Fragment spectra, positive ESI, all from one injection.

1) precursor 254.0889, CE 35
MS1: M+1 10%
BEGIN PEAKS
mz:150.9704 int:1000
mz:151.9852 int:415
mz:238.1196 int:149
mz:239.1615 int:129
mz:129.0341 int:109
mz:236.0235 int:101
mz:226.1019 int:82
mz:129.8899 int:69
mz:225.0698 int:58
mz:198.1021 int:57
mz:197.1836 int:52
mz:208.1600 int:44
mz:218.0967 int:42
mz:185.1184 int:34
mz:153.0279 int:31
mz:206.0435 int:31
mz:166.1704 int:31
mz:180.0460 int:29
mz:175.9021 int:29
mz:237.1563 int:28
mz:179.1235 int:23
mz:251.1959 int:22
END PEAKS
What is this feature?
Tentative composition C16H13O3+. What was isolated is the M+1 isotope of that ion. Elutes at 4468 s.

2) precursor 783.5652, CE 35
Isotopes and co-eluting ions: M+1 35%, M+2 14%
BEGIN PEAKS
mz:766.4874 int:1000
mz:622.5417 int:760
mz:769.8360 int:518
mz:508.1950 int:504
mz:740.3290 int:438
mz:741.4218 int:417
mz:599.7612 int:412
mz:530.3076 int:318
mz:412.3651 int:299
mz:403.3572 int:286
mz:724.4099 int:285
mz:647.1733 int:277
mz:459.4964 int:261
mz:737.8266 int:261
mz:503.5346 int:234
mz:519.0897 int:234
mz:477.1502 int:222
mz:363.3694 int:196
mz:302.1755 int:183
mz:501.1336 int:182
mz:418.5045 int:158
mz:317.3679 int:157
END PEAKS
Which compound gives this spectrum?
Tentative composition C43H80N2O8P+. Much of the strong signal is not assigned to this ion. Elutes at 4468 s.

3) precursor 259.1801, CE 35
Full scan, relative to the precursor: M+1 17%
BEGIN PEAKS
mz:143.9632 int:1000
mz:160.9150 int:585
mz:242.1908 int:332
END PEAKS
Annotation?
The ion is C16H23N2O+. A better scan would help confirm this. Much of the strong signal is not assigned to this ion. Elutes at 4469 s.

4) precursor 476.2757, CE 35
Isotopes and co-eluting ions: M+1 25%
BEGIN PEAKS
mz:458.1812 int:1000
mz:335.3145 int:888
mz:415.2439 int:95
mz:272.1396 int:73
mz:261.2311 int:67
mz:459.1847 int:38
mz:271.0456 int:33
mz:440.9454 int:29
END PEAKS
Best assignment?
The ion is C23H43NO7P+. A better scan would help confirm this. Much of the strong signal is not assigned to this ion. Elutes at 4476 s.

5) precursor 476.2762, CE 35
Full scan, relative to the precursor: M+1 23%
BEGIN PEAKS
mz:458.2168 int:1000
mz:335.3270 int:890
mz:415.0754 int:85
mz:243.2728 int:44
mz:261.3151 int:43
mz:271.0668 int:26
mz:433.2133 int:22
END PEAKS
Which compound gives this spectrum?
The ion is C23H43NO7P+. A better scan would help confirm this. Much of the strong signal is not assigned to this ion. Elutes at 4477 s.

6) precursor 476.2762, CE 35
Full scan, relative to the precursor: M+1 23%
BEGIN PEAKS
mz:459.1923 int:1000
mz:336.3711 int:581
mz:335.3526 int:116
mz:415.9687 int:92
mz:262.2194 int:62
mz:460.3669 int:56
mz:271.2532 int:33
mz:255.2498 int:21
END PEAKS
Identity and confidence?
The ion is C23H43NO7P+. A better scan would help confirm this. Much of the strong signal is not assigned to this ion. Elutes at 4478 s.

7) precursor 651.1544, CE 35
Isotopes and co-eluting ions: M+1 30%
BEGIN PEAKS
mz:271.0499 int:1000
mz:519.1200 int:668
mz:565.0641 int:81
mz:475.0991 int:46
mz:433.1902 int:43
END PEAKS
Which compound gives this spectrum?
Formula candidates: C23H32N4O16P+, score 0.09. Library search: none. Elutes at 4480 s.

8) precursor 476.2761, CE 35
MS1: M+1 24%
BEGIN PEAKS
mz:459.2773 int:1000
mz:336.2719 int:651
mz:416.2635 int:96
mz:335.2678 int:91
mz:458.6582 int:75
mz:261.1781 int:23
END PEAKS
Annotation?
The ion is C23H43NO7P+. A better scan would help confirm this. Elutes at 4480 s.

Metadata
Listed for the study as a whole: Petroselinum crispum, blank sample
MS platform: LTQ-FT (Thermo Fisher Scientific)
Sample metadata: organism: Petroselinum crispum; treatment: greenhouse grown, 34S labeled; tissue: shoot; cultivar: Paramount
Data set: LC-MS analysis of parsley
Repository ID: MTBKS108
